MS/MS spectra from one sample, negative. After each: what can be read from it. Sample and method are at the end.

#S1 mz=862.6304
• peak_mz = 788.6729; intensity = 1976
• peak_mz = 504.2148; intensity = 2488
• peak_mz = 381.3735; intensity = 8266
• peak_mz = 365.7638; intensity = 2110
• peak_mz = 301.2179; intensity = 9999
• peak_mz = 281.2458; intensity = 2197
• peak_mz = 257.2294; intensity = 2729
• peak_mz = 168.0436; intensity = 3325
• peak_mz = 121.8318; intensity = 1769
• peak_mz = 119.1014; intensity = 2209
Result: C50H89NO8P-; most likely C50H90NO8P as [M-H]-. No structure assigned. This scan alone may not settle the call. RT = 1090 s CE 30.
Fragment ions: 381.3735 C25H49O2- | 301.2179 C20H29O2- | 168.0436 C4H11NO4P-

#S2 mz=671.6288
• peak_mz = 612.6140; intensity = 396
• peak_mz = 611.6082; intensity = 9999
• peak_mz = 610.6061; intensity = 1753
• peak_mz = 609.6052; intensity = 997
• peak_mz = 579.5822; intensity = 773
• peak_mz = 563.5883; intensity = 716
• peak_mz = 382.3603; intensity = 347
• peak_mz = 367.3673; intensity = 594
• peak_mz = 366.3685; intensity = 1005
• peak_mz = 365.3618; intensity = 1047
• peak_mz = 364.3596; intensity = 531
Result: Reads as inorganic or metal-containing ion. The spectrum may be mixed. RT = 1091 s CE 30.

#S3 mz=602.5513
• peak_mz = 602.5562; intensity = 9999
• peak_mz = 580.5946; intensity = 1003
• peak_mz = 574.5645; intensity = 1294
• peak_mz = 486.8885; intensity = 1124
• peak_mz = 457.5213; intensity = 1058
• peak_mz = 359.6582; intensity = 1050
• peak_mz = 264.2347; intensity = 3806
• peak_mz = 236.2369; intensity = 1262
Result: Reads as inorganic or metal-containing ion. RT = 1091 s CE 30.

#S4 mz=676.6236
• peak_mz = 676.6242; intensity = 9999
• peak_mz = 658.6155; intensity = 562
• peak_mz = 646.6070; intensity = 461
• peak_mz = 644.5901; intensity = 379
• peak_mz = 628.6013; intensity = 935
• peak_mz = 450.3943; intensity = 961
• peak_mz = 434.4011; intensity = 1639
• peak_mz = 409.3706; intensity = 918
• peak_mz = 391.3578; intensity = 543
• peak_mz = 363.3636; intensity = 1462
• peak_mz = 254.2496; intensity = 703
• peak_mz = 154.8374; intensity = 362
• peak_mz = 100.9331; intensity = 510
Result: No formula scored well. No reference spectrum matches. RT = 1093 s CE 30.

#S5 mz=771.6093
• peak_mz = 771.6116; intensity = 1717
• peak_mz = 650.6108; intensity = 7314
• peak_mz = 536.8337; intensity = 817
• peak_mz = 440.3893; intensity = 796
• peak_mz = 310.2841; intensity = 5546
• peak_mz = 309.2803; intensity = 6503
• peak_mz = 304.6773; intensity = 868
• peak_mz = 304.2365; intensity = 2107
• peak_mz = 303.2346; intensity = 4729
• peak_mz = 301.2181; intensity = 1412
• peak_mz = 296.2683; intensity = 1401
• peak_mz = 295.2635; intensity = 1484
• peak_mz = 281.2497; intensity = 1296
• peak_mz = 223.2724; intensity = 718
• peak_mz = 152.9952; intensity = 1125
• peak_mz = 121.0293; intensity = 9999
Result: A weak lead: PC O-36:2, C44H86NO7P, [M-H]-. The selected precursor is its M+1 isotope peak. The spectrum may be mixed. RT = 1094 s CE 30.

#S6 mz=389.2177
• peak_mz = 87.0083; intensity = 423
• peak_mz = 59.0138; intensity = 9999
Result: Best ion formula, uncertain: C19H33O8-. The spectrum may be mixed. RT = 1094 s CE 30.
Fragment ions: 87.0083 C3H3O3- | 59.0138 C2H3O2-

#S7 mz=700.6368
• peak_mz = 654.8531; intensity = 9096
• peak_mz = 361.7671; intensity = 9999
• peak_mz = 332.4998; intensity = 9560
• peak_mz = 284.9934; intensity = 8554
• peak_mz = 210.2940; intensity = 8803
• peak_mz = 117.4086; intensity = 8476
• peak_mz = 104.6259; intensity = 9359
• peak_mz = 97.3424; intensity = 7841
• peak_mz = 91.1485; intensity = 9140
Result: Best ion formula, uncertain: C42H84NO6-. The selected precursor is its M+2 isotope peak. RT = 1096 s CE 30.

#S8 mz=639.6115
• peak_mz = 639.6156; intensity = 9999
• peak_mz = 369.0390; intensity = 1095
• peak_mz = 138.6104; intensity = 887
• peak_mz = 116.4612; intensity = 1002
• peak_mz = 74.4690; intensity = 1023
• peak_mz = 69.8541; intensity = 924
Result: Best ion formula, uncertain: C40H80NO4-. The selected precursor is its M+1 isotope peak. RT = 1096 s CE 30.

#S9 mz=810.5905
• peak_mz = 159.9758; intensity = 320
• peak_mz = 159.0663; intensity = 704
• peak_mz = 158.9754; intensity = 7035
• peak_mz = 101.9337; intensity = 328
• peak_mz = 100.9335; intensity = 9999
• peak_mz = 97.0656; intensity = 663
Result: No formula scored well. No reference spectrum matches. RT = 1096 s CE 30.

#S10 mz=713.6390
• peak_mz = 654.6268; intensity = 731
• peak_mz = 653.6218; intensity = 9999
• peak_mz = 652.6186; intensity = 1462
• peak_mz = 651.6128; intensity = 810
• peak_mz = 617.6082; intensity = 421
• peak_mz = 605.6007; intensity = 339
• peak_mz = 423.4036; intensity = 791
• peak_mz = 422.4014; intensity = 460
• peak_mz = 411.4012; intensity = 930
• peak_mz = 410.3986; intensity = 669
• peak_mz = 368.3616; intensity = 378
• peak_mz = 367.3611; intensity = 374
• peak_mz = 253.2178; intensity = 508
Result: Candidate ion formulas, none certain: C42H85N2O6- (37% of fragment height). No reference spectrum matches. The spectrum may be mixed. RT = 1097 s CE 30.

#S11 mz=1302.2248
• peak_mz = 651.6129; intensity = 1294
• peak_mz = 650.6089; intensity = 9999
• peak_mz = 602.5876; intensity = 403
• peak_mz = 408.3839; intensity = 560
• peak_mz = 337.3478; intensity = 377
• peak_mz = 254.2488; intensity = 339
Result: Best ion formula, uncertain: C82H161N2O8-. Much of the strong signal is not assigned to this ion. RT = 1097 s CE 30.

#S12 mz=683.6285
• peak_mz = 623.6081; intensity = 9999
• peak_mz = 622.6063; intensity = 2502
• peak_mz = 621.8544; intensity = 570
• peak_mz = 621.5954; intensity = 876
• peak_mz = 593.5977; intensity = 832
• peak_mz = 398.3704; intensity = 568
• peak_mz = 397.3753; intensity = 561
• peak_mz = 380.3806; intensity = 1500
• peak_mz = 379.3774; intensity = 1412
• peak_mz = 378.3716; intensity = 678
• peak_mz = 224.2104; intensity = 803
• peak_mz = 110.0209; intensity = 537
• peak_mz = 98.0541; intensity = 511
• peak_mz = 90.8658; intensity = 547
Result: Mass differences fit C2H4O2 to 623.6081. Candidate ion formulas, none certain: C41H83N2O5- (33% of fragment height). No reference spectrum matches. The spectrum may be mixed. RT = 1097 s CE 30.

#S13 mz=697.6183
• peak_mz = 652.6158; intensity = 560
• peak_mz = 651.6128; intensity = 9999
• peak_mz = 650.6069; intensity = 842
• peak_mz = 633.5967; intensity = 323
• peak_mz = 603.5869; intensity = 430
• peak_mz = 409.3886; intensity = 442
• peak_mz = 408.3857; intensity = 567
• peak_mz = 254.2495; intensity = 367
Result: The ion is C42H82NO6-. The selected precursor is its M+1 isotope peak. RT = 1098 s CE 30.

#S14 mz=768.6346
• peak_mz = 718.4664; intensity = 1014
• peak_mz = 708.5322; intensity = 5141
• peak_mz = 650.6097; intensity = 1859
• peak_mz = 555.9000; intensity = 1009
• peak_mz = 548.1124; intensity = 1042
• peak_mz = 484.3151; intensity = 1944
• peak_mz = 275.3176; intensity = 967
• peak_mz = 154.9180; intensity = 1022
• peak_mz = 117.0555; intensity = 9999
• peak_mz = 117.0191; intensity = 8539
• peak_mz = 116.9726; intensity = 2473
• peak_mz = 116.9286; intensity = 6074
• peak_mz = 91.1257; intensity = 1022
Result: Best ion formula, uncertain: C45H86NO8-. This scan alone may not settle the call. Much of the strong signal is not assigned to this ion. RT = 1098 s CE 30.

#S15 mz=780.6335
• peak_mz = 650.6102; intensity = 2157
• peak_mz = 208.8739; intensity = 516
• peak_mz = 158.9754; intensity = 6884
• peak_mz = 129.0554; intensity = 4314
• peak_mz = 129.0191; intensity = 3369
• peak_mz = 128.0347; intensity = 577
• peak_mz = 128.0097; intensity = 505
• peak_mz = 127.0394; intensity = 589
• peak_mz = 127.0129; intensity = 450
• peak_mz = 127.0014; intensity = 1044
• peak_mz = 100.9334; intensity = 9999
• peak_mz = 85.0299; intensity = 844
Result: No formula scored well. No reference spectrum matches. The spectrum may be mixed. RT = 1098 s CE 30.

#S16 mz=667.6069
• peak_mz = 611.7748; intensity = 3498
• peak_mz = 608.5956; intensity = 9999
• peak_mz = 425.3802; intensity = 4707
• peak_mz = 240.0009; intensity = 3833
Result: The ion is C41H80NO5-. The selected precursor is its M+1 isotope peak. RT = 1098 s CE 30.

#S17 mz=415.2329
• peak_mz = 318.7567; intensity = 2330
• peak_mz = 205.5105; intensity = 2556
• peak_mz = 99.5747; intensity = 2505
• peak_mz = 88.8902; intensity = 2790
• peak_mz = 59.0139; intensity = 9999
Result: Best ion formula, uncertain: C21H35O8-. Much of the strong signal is not assigned to this ion. RT = 1099 s CE 30.

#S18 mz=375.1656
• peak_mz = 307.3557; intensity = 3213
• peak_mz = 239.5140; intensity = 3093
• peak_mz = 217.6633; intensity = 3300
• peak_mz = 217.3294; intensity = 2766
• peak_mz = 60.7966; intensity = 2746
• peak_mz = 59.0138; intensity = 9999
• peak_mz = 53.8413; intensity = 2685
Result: The ion is C17H27O9-. This scan alone may not settle the call. Much of the strong signal is not assigned to this ion. RT = 1099 s CE 30.

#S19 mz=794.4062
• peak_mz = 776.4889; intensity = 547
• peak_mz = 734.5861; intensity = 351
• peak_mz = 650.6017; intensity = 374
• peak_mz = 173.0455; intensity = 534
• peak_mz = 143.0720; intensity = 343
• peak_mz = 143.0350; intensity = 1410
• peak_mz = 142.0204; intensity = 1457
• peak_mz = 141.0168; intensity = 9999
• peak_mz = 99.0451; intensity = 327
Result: No formula scored well. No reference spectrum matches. The spectrum may be mixed. RT = 1099 s CE 30.

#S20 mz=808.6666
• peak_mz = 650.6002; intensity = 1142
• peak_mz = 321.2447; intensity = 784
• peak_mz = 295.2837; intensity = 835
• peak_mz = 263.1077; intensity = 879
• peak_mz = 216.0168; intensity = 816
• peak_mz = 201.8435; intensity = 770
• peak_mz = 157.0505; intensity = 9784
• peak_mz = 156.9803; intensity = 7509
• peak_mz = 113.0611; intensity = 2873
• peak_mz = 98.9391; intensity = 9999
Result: No formula scored well. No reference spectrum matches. The spectrum may be mixed. RT = 1100 s CE 30.

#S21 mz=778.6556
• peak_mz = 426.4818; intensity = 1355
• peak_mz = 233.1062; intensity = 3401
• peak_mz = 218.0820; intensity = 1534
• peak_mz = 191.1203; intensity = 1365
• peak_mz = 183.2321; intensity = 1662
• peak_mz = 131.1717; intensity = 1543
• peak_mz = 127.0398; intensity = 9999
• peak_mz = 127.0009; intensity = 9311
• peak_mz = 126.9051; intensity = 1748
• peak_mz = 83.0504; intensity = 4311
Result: No formula scored well. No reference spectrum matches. The spectrum may be mixed. RT = 1100 s CE 30.

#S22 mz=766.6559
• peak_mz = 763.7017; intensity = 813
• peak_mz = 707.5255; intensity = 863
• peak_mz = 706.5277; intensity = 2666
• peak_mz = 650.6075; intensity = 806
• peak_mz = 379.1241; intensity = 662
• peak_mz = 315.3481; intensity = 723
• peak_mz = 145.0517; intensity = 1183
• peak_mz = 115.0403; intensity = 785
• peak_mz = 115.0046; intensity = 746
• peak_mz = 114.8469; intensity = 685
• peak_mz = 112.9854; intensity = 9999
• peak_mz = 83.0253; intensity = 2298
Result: No formula scored well. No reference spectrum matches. The spectrum may be mixed. RT = 1100 s CE 30.

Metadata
Organism or sample type: Caenorhabditis elegans
MS platform: Thermo Orbitrap ID-X Tribrid
Study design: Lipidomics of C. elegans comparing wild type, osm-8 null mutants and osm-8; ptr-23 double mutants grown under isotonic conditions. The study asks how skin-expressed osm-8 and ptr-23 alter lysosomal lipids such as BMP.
Sample: genotype: wild type; method: negative mode lipidomics, C18; medium: NGM plates with OP50, 51 mM NaCl; time: day 1 adult; material: whole worms (day 1 adults)
Project: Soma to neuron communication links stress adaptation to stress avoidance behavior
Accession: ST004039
